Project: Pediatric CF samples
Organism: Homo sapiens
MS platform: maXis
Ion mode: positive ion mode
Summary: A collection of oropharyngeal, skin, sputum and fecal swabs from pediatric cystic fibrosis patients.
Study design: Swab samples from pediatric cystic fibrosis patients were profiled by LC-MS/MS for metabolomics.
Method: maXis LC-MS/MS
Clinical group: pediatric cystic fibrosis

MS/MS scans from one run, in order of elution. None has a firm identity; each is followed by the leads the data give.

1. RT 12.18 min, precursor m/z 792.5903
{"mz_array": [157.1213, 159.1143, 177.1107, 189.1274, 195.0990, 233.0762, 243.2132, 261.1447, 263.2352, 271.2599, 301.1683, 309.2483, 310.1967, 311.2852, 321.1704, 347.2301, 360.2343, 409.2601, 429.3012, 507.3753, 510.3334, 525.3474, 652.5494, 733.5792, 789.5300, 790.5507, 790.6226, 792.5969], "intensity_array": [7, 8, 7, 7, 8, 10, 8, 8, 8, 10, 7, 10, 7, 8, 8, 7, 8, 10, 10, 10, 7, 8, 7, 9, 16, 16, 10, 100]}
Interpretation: Best ion formula, uncertain: C44H83NNaO9+. This ion alone may not settle the call.

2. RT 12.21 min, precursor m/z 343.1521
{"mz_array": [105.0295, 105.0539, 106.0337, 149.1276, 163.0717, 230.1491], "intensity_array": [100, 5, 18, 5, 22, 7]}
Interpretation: The ion is C20H23O5+. This scan alone may not settle the call. Some main peaks are unassigned, so the spectrum may be mixed.

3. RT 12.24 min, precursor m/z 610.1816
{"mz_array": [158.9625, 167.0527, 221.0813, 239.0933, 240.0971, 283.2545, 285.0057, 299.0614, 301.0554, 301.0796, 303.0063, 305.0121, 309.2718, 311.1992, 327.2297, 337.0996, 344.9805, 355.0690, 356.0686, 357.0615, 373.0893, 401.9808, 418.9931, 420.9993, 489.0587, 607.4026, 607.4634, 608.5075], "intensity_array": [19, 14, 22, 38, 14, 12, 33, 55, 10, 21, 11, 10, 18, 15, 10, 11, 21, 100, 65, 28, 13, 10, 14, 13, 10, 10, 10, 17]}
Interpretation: Reads as siloxane background ion. This scan alone may not settle the call. (p = 0.93)

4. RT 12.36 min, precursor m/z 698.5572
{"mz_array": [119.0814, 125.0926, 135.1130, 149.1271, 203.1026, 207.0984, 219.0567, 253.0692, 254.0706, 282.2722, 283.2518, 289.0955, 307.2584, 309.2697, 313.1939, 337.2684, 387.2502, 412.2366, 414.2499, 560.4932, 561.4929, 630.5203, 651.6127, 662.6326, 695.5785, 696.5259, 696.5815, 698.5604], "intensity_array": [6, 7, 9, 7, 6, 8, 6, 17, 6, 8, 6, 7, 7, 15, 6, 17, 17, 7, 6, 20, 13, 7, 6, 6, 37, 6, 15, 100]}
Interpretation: Fragments with one fitting formula: 119.0814 C4H11N2O2+.

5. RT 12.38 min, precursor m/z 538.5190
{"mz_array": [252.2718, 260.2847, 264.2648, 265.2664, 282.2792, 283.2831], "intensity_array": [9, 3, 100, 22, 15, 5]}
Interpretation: The ion is C34H68NO3+. This scan alone may not settle the call. Some main peaks are unassigned, so the spectrum may be mixed.

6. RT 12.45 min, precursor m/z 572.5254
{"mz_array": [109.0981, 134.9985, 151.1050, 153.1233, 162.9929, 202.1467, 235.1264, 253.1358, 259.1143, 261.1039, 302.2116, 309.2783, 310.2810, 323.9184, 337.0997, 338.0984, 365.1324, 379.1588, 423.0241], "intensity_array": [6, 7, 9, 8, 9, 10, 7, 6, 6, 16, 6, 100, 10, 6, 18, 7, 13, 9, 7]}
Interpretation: Best ion formula, uncertain: C34H70NO5+. This scan alone may not settle the call. (p = 0.85).
Peak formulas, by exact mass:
309.2783 C20H37O2+

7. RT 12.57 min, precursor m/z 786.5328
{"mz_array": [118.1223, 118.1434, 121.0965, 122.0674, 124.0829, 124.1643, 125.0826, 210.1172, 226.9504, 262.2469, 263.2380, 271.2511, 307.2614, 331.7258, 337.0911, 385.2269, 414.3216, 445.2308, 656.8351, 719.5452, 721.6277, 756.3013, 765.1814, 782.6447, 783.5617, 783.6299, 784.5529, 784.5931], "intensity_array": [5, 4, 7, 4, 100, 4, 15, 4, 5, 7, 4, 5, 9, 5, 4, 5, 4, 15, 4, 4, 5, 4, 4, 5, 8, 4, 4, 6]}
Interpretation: Fragments with one fitting formula: 121.0965 C4H13N2O2+, 118.1223 C6H16NO+.

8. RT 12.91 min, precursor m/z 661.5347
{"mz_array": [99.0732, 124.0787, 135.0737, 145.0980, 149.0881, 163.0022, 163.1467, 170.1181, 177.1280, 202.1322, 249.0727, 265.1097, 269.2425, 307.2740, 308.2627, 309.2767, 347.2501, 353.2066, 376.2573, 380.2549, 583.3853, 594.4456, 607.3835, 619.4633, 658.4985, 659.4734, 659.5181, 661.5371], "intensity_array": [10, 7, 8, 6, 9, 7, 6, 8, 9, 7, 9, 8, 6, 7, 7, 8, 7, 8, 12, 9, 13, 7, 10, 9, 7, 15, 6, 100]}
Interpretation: Best ion formula, uncertain: C39H74NaO6+. This scan alone may not settle the call.

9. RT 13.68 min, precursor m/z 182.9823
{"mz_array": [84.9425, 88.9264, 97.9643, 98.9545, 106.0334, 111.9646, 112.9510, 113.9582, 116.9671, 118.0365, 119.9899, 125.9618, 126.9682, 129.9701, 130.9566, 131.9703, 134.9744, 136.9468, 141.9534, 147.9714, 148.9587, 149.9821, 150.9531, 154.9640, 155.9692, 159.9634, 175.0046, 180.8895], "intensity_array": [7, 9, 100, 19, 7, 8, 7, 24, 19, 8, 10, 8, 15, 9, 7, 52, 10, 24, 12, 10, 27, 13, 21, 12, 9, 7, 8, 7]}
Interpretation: Reads as inorganic or metal-containing ion. (p = 0.65)
